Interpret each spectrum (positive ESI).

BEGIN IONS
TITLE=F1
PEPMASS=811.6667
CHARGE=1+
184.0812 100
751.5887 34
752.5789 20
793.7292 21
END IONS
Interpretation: Tentative composition C47H92N2O6P+. A better scan would help confirm this. RT = 22.2 min

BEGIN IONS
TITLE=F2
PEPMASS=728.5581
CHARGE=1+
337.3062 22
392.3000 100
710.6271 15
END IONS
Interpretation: Ion formula C41H79NO7P+; adduct and structure open. RT = 22.2 min

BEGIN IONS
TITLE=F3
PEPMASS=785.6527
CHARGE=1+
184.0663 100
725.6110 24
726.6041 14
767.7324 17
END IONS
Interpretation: Tentative composition C45H90N2O6P+. A better scan would help confirm this. RT = 22.0 min

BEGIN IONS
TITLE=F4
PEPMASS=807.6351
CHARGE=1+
146.9820 11 C2H5NaO4P+
624.5692 100 C40H75NNaO2+
748.5624 29 C42H80NNaO6P+ loss of C3H9N
END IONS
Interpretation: Tentatively the lipid SM 40:2;O2 (C45H89N2O6P, [M+Na]+). Confidence 0.51. RT = 22.3 min

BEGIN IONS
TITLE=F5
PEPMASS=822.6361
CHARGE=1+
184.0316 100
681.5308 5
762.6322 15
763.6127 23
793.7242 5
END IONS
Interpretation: C48H89NO7P+; most likely C48H88NO7P as [M+H]+. No structure assigned. Class: Glycerophospholipids. A better scan would help confirm this. Confidence 0.77. RT = 22.4 min

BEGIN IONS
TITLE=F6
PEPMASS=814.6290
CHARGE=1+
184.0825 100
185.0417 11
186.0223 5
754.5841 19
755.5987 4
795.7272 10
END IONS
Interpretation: Ion formula C46H89NO8P+; adduct and structure open. A better scan would help confirm this. RT = 22.2 min

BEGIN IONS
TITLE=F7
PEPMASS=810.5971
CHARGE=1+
146.9820 100 C2H5NaO4P+
184.0736 43
467.2538 6 C23H41NaO6P+
605.5511 52 C39H73O4+
606.5549 5
627.5322 80 C39H72NaO4+
628.5374 8
751.5247 27 C41H77NaO8P+ loss of C3H9N
810.5995 11 C44H86NNaO8P+ precursor
END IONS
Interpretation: Ion formula C44H86NNaO8P+; adduct and structure open. A better scan would help confirm this. Confidence 0.92. RT = 22.1 min

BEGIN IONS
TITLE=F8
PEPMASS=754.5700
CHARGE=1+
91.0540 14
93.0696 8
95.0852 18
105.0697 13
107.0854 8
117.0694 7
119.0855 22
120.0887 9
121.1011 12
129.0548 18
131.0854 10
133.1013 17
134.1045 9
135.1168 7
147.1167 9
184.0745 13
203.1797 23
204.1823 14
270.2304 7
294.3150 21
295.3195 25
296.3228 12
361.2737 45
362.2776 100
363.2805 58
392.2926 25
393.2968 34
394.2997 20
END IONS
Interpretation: Small ions: 147.1167 C11H15+, 135.1168 C10H15+, 133.1013 C10H13+, 131.0854 C10H11+, 129.0548 C6H9O3+, 121.1011 C9H13+, 119.0855 C9H11+, 117.0694 C9H9+, 107.0854 C8H11+, 105.0697 C8H9+, 95.0852 C7H11+, 93.0696 C7H9+, 91.0540 C7H7+. Formula: undetermined. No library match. RT = 21.9 min

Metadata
MS platform: LTQ Velos ETD
Method: LC-MS/MS lipidomics, positive mode
Run type: pooled QC
Study: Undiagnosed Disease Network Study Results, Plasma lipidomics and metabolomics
Tags: metabolomics, lipidomics, rare disease, undiagnosed diseases, plasma
